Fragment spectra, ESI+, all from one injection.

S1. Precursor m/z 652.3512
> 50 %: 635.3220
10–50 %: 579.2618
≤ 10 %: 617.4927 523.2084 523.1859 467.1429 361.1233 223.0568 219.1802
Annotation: Ion formula probably C34H56NO7P2+. RT 3.9 min.

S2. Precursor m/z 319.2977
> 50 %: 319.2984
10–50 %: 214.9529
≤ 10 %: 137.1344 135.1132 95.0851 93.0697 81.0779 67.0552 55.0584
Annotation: Ion formula probably C22H39O+. A better scan would help confirm this. RT 4.0 min.

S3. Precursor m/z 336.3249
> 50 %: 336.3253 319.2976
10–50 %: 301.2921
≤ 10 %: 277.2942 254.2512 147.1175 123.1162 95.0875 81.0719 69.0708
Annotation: The ion is C22H42NO+. A better scan would help confirm this. RT 4.0 min.

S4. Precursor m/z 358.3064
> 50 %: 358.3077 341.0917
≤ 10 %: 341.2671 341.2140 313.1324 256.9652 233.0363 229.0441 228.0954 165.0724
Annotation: The ion is C22H41NNaO+. This ion alone may not settle the call. RT 4.0 min.

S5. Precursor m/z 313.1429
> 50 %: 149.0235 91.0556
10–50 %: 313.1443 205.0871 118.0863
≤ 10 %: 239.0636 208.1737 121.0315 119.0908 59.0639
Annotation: [M+H]+ of C19H20O4; probably Benzyl butyl phthalate, CCCCOC(=O)c1ccccc1C(=O)OCc1ccccc1 or a near isomer. A better scan would help confirm this. (p = 0.71). RT 4.0 min.
Possible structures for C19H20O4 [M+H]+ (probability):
  71% Benzyl butyl phthalate, CCCCOC(=O)c1ccccc1C(=O)OCc1ccccc1
  29% not listed
Assigned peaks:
  m/z 313.1443 precursor
  m/z 205.0871 C12H13O3+
  m/z 149.0235 C8H5O3+

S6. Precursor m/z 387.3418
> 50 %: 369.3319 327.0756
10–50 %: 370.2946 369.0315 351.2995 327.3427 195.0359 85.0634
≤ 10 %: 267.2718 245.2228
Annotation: Ion formula probably C23H47O4+. A better scan would help confirm this. RT 4.1 min.

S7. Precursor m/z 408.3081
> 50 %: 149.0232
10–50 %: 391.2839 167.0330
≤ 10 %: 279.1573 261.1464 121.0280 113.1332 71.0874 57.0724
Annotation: C24H42NO4+; most likely C24H38O4 as [M+NH4]+. No structure assigned. (p = 0.87). RT 4.2 min.
Possible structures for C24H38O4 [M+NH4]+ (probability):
  30% Bis(2-ethylhexyl) terephthalate, CCCCC(CC)COC(=O)c1ccc(C(=O)OCC(CC)CCCC)cc1
  9% bis(2-ethylhexyl) benzene-1,3-dicarboxylate, CCCCC(CC)COC(=O)c1cccc(C(=O)OCC(CC)CCCC)c1
  6% dioctyl benzene-1,4-dicarboxylate, CCCCCCCCOC(=O)c1ccc(C(=O)OCCCCCCCC)cc1
  4% bis(6-methylheptyl) benzene-1,3-dicarboxylate, CC(C)CCCCCOC(=O)c1cccc(C(=O)OCCCCCC(C)C)c1
  4% dioctyl benzene-1,3-dicarboxylate, CCCCCCCCOC(=O)c1cccc(C(=O)OCCCCCCCC)c1
  47% not listed
Assigned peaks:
  m/z 391.2839 C24H39O4+ (loss of NH3)
  m/z 167.0330 C8H7O4+
  m/z 149.0232 C8H5O3+

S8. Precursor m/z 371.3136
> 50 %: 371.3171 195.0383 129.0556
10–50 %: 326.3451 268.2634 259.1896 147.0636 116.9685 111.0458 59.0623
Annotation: Likely Di(2-ethylhexyl) adipate, CCCCC(CC)COC(=O)CCCCC(=O)OCC(CC)CCCC (C22H42O4, [M+H]+). RT 4.3 min.

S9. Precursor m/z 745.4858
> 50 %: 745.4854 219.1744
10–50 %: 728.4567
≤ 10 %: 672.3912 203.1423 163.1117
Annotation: Tentatively CC(C)(C)c1cc(Cn2c(=O)n(Cc3cc(C(C)(C)C)c(O)c(C(C)(C)C)c3)c(=O)n(Cc3cc(C(C)(C)C)c(O)c(C(C)(C)C)c3)c2=O)ccc1O (C44H61N3O6, [M+NH4]+). (p = 0.67). RT 4.3 min.
Possible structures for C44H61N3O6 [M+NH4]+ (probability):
  67% CC(C)(C)c1cc(Cn2c(=O)n(Cc3cc(C(C)(C)C)c(O)c(C(C)(C)C)c3)c(=O)n(Cc3cc(C(C)(C)C)c(O)c(C(C)(C)C)c3)c2=O)ccc1O
  33% not listed
Assigned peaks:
  m/z 745.4854 precursor
  m/z 219.1744 C15H23O+

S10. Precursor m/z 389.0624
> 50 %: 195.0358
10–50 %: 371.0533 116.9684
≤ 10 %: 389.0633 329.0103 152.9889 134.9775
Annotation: The ion at 195.0358 would be the monomer if this is a proton-bound dimer. Losses from the precursor: H2O to 371.0533. Formula: undetermined. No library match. RT 4.5 min.

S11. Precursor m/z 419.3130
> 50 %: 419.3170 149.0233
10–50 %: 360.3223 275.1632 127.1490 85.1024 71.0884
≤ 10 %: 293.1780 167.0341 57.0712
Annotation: Tentatively Diisononyl phthalate, CC(C)CCCCCCOC(=O)c1ccccc1C(=O)OCCCCCCC(C)C or a related isomer (C26H42O4, [M+H]+). (p = 0.52). RT 4.6 min.
Possible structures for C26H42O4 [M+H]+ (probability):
  52% Diisononyl phthalate, CC(C)CCCCCCOC(=O)c1ccccc1C(=O)OCCCCCCC(C)C
  8% Bis(3,5,5-trimethylhexyl) phthalate, CC(CCOC(=O)c1ccccc1C(=O)OCCC(C)CC(C)(C)C)CC(C)(C)C
  6% Dinonyl phthalate, CCCCCCCCCOC(=O)c1ccccc1C(=O)OCCCCCCCCC
  34% not listed
Assigned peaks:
  m/z 419.3170 precursor
  m/z 275.1632 C17H23O3+
  m/z 167.0341 C8H7O4+
  m/z 149.0233 C8H5O3+
  m/z 127.1490 C9H19+
  m/z 85.1024 C6H13+

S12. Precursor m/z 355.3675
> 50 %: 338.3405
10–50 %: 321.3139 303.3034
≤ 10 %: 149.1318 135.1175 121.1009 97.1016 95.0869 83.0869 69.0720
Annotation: Ion formula probably C22H47N2O+. (p = 0.81). RT 4.6 min.
Assigned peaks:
  m/z 338.3405 C22H44NO+ (loss of NH3)

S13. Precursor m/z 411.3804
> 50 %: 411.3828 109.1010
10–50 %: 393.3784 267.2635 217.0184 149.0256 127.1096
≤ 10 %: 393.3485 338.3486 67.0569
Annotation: Ion formula probably C26H51O3+. This spectrum alone may not be enough to confirm it. RT 4.6 min.

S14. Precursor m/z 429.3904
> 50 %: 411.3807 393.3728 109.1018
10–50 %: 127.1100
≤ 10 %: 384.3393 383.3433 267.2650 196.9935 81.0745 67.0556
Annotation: Losses from the precursor: H2O to 411.3807, 2 H2O to 393.3728. Low-mass fragments fit 109.1018 C8H13+. Formula: undetermined. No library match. RT 4.6 min.

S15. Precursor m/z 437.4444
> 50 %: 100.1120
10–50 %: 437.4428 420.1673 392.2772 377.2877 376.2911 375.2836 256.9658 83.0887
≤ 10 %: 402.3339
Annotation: The ion is C28H57N2O+. A better scan would help confirm this. RT 4.6 min.

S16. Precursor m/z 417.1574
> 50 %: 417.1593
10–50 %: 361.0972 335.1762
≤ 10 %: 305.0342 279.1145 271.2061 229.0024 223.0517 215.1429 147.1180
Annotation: Likely CC(C)(C)c1ccc(OP2OCC3(COP(O)OC3)CO2)c(C(C)(C)C)c1 (C19H30O6P2, [M+H]+). (p = 0.79). RT 4.7 min.
Possible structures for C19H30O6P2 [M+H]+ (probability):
  79% CC(C)(C)c1ccc(OP2OCC3(COP(O)OC3)CO2)c(C(C)(C)C)c1
  21% not listed
Assigned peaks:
  m/z 417.1593 precursor
  m/z 361.0972 C15H23O6P2+ (loss of C4H8)
  m/z 335.1762 C19H28O3P+ (loss of H3O3P)
  m/z 305.0342 C11H15O6P2+
  m/z 229.0024 C5H11O6P2+
  m/z 223.0517 C11H12O3P+
  m/z 215.1429 C15H19O+
  m/z 147.1180 C11H15+

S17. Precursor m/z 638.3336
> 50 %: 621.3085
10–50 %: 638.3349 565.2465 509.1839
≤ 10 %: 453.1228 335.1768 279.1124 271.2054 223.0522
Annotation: Ion formula probably C33H54NO7P2+. (p = 0.59). RT 4.7 min.
Possible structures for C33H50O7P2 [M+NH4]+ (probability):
  39% CC(C)(C)c1ccc(OP2OCC3(CO2)COP(=O)(Oc2ccc(C(C)(C)C)cc2C(C)(C)C)OC3)c(C(C)(C)C)c1
  61% not listed
Assigned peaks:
  m/z 638.3349 precursor
  m/z 621.3085 C33H51O7P2+ (loss of NH3)
  m/z 565.2465 C29H43O7P2+ (loss of C4H11N)
  m/z 509.1839 C25H35O7P2+
  m/z 453.1228 C21H27O7P2+

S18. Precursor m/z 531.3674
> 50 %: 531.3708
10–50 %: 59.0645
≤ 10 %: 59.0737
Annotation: Ion formula probably C31H52N2O3P+. This ion alone may not settle the call. RT 4.8 min.

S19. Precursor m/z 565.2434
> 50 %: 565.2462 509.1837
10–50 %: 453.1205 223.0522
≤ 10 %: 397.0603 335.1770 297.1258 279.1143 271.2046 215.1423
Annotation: Ion formula probably C29H43O7P2+. (p = 0.58). RT 4.8 min.
Assigned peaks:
  m/z 565.2462 precursor
  m/z 509.1837 C25H35O7P2+ (loss of C4H8)
  m/z 453.1205 C21H27O7P2+
  m/z 397.0603 C17H19O7P2+
  m/z 271.2046 C19H27O+
  m/z 223.0522 C11H12O3P+

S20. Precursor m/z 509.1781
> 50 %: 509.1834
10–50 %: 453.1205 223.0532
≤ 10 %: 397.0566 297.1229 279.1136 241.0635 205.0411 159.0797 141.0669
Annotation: Reads as metal adduct ion. (p = 0.66). RT 4.9 min.

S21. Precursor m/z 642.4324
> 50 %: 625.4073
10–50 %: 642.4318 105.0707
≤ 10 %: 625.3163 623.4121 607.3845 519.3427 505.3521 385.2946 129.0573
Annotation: Ion formula probably C38H60NO7+. (p = 0.51). RT 5.1 min.
Possible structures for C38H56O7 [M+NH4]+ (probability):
  10% CCCCCCCCCCCCCCCC(=O)OCC(O)C1OC(c2ccc(C)cc2)OC2COC(c3ccc(C)cc3)OC21 (in silico)
  90% not listed
Assigned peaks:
  m/z 642.4318 precursor
  m/z 625.4073 C38H57O7+ (loss of NH3)
  m/z 505.3521 C30H49O6+
  m/z 385.2946 C22H41O5+
  m/z 105.0707 C8H9+

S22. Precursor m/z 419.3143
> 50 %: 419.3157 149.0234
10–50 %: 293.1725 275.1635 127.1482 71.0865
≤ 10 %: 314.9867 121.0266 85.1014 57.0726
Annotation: Ion formula probably C26H43O4+. This spectrum alone may not be enough to confirm it. (p = 0.55). RT 5.2 min.
Possible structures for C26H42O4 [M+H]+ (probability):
  24% Diisononyl phthalate, CC(C)CCCCCCOC(=O)c1ccccc1C(=O)OCCCCCCC(C)C
  3% Bis(3,5,5-trimethylhexyl) phthalate, CC(CCOC(=O)c1ccccc1C(=O)OCCC(C)CC(C)(C)C)CC(C)(C)C
  73% not listed
Assigned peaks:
  m/z 419.3157 precursor
  m/z 275.1635 C17H23O3+
  m/z 149.0234 C8H5O3+
  m/z 127.1482 C9H19+
  m/z 85.1014 C6H13+
  m/z 71.0865 C5H11+

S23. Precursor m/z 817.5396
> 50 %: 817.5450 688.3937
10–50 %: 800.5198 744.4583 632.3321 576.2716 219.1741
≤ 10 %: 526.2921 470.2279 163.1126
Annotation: Losses from the precursor: NH3 to 800.5198. Low-mass fragments fit 163.1126 C11H15O+. Formula: undetermined. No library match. RT 5.2 min.

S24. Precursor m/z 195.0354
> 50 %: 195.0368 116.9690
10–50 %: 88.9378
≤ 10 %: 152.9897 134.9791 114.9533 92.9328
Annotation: Reads as inorganic or metal-containing ion. (p = 0.80). RT 5.2 min.

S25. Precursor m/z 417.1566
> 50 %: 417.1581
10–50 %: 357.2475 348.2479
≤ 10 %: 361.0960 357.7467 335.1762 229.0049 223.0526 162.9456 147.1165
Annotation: Ion formula probably C19H31O6P2+. RT 5.2 min.

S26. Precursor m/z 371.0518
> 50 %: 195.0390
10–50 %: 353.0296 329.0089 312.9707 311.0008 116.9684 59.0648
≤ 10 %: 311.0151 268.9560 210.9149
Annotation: Reads as metal adduct ion. A better scan would help confirm this. (p = 0.75). RT 5.3 min.

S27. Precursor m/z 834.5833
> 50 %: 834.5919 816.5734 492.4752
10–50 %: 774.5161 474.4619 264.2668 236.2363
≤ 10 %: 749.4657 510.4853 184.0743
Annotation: The ion is C44H84NO13+. Likely class: Sphingolipids. (p = 0.99). RT 5.3 min.
Assigned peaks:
  m/z 834.5919 precursor
  m/z 774.5161 C41H74O13+•
  m/z 510.4853 C32H64NO3+
  m/z 492.4752 C32H62NO2+
  m/z 236.2363 C16H30N+

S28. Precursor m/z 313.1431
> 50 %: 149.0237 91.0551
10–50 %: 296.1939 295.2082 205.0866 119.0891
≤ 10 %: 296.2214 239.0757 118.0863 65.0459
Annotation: [M+H]+ of C19H20O4; probably Benzyl butyl phthalate, CCCCOC(=O)c1ccccc1C(=O)OCc1ccccc1 or a near isomer. A better scan would help confirm this. (p = 0.83). RT 5.3 min.
Possible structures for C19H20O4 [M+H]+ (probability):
  83% Benzyl butyl phthalate, CCCCOC(=O)c1ccccc1C(=O)OCc1ccccc1
  17% not listed
Assigned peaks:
  m/z 205.0866 C12H13O3+
  m/z 149.0237 C8H5O3+
  m/z 91.0551 C7H7+

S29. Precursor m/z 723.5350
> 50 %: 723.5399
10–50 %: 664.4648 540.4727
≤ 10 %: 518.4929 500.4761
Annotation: Tentatively the lipid SM 34:2;O2 (C39H77N2O6P, [M+Na]+). (p = 0.55). RT 5.4 min.
Assigned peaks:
  m/z 723.5399 precursor
  m/z 664.4648 C36H68NNaO6P+ (loss of C3H9N)

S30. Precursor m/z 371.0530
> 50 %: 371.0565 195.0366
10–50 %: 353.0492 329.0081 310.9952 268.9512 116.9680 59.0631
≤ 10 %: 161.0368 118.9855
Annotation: Reads as metal adduct ion. (p = 0.78). RT 5.6 min.

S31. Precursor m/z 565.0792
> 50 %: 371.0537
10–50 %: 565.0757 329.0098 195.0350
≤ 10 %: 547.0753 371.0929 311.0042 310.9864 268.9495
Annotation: Candidate ion formulas, none certain: C16H27N2O16P2+ (100% of fragment height). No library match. RT 5.7 min.

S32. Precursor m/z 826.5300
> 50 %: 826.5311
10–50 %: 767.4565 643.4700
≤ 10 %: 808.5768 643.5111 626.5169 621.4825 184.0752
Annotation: The ion is C46H78NNaO8P+. RT 5.7 min.

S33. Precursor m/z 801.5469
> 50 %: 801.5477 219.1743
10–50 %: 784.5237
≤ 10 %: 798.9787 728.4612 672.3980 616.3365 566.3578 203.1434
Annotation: Tentatively Irganox 3114, CC(C)(C)c1cc(Cn2c(=O)n(Cc3cc(C(C)(C)C)c(O)c(C(C)(C)C)c3)c(=O)n(Cc3cc(C(C)(C)C)c(O)c(C(C)(C)C)c3)c2=O)cc(C(C)(C)C)c1O (C48H69N3O6, [M+NH4]+). Likely class: Benzene and substituted derivatives. (p = 0.66). RT 5.7 min.
Possible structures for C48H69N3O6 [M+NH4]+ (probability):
  66% Irganox 3114, CC(C)(C)c1cc(Cn2c(=O)n(Cc3cc(C(C)(C)C)c(O)c(C(C)(C)C)c3)c(=O)n(Cc3cc(C(C)(C)C)c(O)c(C(C)(C)C)c3)c2=O)cc(C(C)(C)C)c1O
  34% not listed
Assigned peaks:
  m/z 801.5477 precursor
  m/z 784.5237 C48H70N3O6+ (loss of NH3)
  m/z 728.4612 C44H62N3O6+ (loss of C4H11N)
  m/z 219.1743 C15H23O+
  m/z 203.1434 C14H19O+

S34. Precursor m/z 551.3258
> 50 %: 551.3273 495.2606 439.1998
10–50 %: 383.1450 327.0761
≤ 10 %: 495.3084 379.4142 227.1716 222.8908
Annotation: Ion formula probably C34H48O4P+. This ion alone may not settle the call. RT 5.7 min.

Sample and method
Organism: Homo sapiens
Study design: Serum from breast cancer patients was profiled by untargeted metabolomics and lipidomics before and after 3 months of aromatase inhibitor therapy. Half of the patients stopped treatment within 6 months because of arthralgia; the other half stayed on therapy for at least 24 months without significant arthralgia. The aim is to find the effects of therapy and profile changes linked to symptoms.
Time: 3 months
Material: serum
Treatment: aromatase inhibitor therapy
Method: positive mode
Clinical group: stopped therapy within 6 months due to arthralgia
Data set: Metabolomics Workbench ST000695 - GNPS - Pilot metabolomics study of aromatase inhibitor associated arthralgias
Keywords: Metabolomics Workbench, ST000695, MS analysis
